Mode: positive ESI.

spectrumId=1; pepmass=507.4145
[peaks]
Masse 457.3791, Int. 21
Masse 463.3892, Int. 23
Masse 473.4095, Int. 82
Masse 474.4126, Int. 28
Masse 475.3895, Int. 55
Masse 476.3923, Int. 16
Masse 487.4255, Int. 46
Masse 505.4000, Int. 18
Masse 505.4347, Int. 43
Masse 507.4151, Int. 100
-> Likely formula C30H54N2O4 ([M+H]+, ion C30H55N2O4+). RT 5.2 min.

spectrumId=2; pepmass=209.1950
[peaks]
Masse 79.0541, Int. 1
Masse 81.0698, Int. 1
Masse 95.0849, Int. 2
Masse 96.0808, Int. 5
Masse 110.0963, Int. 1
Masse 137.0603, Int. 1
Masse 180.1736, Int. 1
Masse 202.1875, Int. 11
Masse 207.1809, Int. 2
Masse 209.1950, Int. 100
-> Formula: undetermined. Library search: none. RT 5.2 min.

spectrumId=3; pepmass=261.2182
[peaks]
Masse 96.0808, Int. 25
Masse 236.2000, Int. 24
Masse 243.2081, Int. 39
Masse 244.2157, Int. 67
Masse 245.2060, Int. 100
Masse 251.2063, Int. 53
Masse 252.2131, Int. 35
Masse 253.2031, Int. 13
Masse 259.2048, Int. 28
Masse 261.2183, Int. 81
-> Precursor loses H2O to 243.2081. Formula: undetermined. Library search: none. RT 5.2 min.

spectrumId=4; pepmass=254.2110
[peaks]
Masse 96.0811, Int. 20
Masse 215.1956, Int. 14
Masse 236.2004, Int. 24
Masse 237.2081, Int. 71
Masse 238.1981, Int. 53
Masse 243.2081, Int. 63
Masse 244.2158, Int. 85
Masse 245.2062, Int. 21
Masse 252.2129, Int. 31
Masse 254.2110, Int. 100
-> The ion is C15H28NO2+. RT 5.2 min.

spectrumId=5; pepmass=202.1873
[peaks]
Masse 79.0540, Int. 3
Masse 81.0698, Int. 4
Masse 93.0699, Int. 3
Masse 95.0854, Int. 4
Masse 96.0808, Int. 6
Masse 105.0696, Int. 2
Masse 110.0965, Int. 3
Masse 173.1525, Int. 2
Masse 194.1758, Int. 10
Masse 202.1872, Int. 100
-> Formula: undetermined. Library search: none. RT 5.2 min.

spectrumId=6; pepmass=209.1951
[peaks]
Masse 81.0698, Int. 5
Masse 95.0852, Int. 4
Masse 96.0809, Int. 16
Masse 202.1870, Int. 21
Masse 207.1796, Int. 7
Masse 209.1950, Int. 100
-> Formula: undetermined. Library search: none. RT 5.2 min.

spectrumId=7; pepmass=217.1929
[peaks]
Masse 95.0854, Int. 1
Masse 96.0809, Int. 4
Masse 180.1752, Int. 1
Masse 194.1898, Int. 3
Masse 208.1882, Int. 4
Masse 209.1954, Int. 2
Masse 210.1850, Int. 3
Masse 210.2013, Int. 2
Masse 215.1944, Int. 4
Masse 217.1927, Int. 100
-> Small ions: 95.0854 C7H11+. Formula: undetermined. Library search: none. RT 5.2 min.

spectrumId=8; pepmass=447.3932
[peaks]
Masse 210.1848, Int. 3 [C13H24NO+]
Masse 212.2005, Int. 3 [C13H26NO+]
Masse 222.1850, Int. 10 [C14H24NO+]
Masse 224.2008, Int. 6 [C14H26NO+]
Masse 236.2007, Int. 3 [C15H26NO+]
Masse 238.2165, Int. 3 [C15H28NO+]
Masse 429.3838, Int. 6 [C28H49N2O+]
Masse 430.3870, Int. 2
Masse 445.3784, Int. 17
Masse 447.3940, Int. 100 [precursor]
-> The ion is C28H51N2O2+. RT 5.3 min.

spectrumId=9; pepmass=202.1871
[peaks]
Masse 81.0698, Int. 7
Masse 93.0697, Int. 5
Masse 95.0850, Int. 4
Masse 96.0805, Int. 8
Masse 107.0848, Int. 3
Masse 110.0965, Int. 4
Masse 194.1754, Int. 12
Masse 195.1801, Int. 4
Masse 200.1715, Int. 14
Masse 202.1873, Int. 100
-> Formula: undetermined. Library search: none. RT 5.3 min.

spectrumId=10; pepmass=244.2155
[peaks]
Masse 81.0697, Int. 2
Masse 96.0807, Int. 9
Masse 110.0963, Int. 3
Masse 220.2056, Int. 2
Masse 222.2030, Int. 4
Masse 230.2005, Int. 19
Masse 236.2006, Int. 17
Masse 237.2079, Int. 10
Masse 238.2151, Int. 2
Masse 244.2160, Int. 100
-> Formula: undetermined. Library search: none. RT 5.3 min.

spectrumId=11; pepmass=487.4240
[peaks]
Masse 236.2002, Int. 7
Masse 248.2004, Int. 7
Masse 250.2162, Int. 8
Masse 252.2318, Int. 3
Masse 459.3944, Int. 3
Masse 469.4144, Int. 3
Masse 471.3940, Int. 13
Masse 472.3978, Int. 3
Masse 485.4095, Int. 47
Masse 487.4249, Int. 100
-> Likely formula C31H54N2O2 ([M+H]+, ion C31H55N2O2+). RT 5.3 min.

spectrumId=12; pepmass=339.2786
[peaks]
Masse 144.0807, Int. 23 [C10H10N+]
Masse 145.0842, Int. 3
Masse 170.0963, Int. 10 [C12H12N+]
Masse 172.1119, Int. 26 [C12H14N+]
Masse 173.1156, Int. 3
Masse 182.1900, Int. 68 [C12H24N+]
Masse 183.1936, Int. 8
Masse 339.2791, Int. 100 [precursor]
-> Likely formula C23H34N2 ([M+H]+, ion C23H35N2+). RT 5.3 min.

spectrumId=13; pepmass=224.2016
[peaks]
Masse 81.0701, Int. 6 [C6H9+]
Masse 84.0809, Int. 6 [C5H10N+]
Masse 95.0855, Int. 6 [C7H11+]
Masse 96.0807, Int. 34 [C6H10N+]
Masse 110.0963, Int. 8 [C7H12N+]
Masse 206.1900, Int. 6 [C14H24N+]
Masse 208.2056, Int. 17
Masse 210.1850, Int. 16 [C13H24NO+]
Masse 222.1849, Int. 13
Masse 224.2018, Int. 100 [precursor]
-> Likely formula C14H25NO ([M+H]+, ion C14H26NO+). RT 5.3 min.

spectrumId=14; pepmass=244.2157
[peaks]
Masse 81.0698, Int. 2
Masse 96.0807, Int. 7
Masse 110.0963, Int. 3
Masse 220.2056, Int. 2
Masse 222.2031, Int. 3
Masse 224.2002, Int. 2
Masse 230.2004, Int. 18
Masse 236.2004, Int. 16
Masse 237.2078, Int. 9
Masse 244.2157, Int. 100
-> Formula: undetermined. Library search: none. RT 5.3 min.

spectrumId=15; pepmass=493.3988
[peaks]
Masse 222.1849, Int. 5 [C14H24NO+]
Masse 447.3940, Int. 100 [C28H51N2O2+]
Masse 448.3971, Int. 31
Masse 449.4004, Int. 5
Masse 493.3994, Int. 14 [precursor]
-> Likely formula C29H52N2O4 ([M+H]+, ion C29H53N2O4+). RT 5.3 min.

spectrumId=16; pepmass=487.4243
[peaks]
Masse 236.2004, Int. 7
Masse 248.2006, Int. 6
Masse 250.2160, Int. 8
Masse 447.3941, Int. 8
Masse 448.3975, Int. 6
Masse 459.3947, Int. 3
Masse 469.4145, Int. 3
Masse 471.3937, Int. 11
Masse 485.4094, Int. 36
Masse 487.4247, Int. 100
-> Likely formula C31H54N2O2 ([M+H]+, ion C31H55N2O2+). RT 5.3 min.

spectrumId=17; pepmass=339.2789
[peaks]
Masse 144.0804, Int. 24 [C10H10N+]
Masse 145.0841, Int. 3
Masse 170.0958, Int. 12 [C12H12N+]
Masse 172.1115, Int. 28 [C12H14N+]
Masse 173.1151, Int. 3
Masse 182.1897, Int. 73 [C12H24N+]
Masse 183.1931, Int. 9
Masse 224.2005, Int. 4
Masse 339.2791, Int. 100 [precursor]
-> Likely formula C23H34N2 ([M+H]+, ion C23H35N2+). RT 5.4 min.

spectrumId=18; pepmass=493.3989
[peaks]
Masse 222.1847, Int. 5 [C14H24NO+]
Masse 447.3940, Int. 100 [C28H51N2O2+]
Masse 448.3971, Int. 31
Masse 449.4002, Int. 5
Masse 491.4194, Int. 5
Masse 493.3991, Int. 16 [precursor]
-> Likely formula C29H52N2O4 ([M+H]+, ion C29H53N2O4+). RT 5.4 min.

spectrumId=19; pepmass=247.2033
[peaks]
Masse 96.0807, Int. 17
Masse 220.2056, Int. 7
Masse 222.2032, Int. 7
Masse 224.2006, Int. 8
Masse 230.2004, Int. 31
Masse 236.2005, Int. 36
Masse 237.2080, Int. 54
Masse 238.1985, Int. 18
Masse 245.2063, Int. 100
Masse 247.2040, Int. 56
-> Formula: undetermined. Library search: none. RT 5.4 min.

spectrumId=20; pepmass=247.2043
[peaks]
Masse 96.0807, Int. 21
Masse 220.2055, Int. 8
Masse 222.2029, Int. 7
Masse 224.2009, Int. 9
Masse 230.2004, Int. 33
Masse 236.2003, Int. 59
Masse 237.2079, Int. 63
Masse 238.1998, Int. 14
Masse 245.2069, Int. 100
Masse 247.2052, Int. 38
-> Formula: undetermined. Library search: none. RT 5.4 min.

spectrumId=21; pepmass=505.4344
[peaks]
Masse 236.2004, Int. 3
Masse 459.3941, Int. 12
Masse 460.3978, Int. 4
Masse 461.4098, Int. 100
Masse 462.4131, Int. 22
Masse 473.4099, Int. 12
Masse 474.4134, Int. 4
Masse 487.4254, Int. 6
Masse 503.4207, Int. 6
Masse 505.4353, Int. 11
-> Precursor loses CH4O to 473.4099, C2H6O to 459.3941. Candidate ion formulas, none certain: C31H57N2O3+ (77% of fragment height). Top candidate: [M+H]+ of C31H56N2O3. Under C31H57N2O3+: peaks explained: 487.4254 C31H55N2O2+, 473.4099 C30H53N2O2+, 461.4098 C29H53N2O2+, 459.3941 C29H51N2O2+. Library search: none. RT 5.4 min.

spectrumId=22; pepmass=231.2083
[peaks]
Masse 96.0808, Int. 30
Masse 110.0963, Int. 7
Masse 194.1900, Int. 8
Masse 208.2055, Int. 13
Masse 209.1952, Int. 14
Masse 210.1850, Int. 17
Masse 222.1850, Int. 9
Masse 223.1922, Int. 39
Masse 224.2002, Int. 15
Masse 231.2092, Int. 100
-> Formula: undetermined. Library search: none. RT 5.4 min.

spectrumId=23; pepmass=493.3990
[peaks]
Masse 222.1848, Int. 5 [C14H24NO+]
Masse 236.2002, Int. 4
Masse 447.3933, Int. 100 [C28H51N2O2+]
Masse 448.3968, Int. 29
Masse 449.4001, Int. 5
Masse 459.3936, Int. 9
Masse 473.4088, Int. 8
Masse 490.4077, Int. 9
Masse 491.4190, Int. 42
Masse 493.3987, Int. 20 [precursor]
-> Likely formula C29H52N2O4 ([M+H]+, ion C29H53N2O4+). RT 5.4 min.

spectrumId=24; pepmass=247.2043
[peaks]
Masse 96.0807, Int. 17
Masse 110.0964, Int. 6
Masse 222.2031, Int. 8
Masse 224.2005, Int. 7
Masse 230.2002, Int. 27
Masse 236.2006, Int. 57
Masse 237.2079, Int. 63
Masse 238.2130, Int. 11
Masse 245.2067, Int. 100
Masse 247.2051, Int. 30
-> Formula: undetermined. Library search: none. RT 5.4 min.

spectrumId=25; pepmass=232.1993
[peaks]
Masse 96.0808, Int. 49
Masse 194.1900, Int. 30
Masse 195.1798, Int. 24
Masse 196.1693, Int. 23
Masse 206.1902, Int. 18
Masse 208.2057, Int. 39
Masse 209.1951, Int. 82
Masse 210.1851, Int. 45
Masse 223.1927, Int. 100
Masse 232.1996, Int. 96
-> Formula: undetermined. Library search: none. RT 5.5 min.

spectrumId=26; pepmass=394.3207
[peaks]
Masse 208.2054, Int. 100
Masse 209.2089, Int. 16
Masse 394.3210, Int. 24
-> Candidate ion formulas, none certain: C26H40N3+ (79% of fragment height). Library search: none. RT 5.5 min.

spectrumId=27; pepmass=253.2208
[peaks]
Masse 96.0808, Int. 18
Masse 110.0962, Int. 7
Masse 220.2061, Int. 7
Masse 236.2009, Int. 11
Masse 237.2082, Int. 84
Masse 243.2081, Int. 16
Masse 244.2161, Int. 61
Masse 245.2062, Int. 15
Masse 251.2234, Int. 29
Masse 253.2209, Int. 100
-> Formula: undetermined. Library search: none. RT 5.5 min.

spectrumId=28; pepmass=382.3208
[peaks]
Masse 194.1896, Int. 4 [C13H24N+]
Masse 196.2054, Int. 100 [C13H26N+]
Masse 197.2088, Int. 15
Masse 382.3210, Int. 23 [precursor]
-> Best ion formula, uncertain: C25H40N3+. RT 5.5 min.

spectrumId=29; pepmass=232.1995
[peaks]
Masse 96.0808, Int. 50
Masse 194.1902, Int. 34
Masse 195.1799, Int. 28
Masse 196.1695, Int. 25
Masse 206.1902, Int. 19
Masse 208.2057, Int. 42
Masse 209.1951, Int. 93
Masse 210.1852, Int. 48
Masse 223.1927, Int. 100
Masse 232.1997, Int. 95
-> Formula: undetermined. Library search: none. RT 5.5 min.

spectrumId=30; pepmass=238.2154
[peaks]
Masse 96.0806, Int. 13 [C6H10N+]
Masse 194.1898, Int. 9 [C13H24N+]
Masse 208.2051, Int. 4 [C14H26N+]
Masse 222.1846, Int. 5 [C14H24NO+]
Masse 222.2211, Int. 5
Masse 224.2005, Int. 5 [C14H26NO+]
Masse 230.2002, Int. 10
Masse 231.1902, Int. 5
Masse 236.2005, Int. 5
Masse 238.2162, Int. 100 [precursor]
-> Likely formula C15H27NO ([M+H]+, ion C15H28NO+). RT 5.5 min.

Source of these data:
Source: Xestospongia (sponge)
Preparation in this study: Freeze-dried sponge tissue extracted in dichloromethane-methanol 1:1, resuspended in methanol; C18 reversed-phase UPLC, Bruker ImpactII Qq-TOF, positive ESI, data-dependent MS/MS.
Sample: extract: dichloromethane-methanol (1:1); setting: Solomon Islands; material: frozen sponge tissue; method: C18 reversed phase, positive ESI, Bruker ImpactII Qq-TOF
Project: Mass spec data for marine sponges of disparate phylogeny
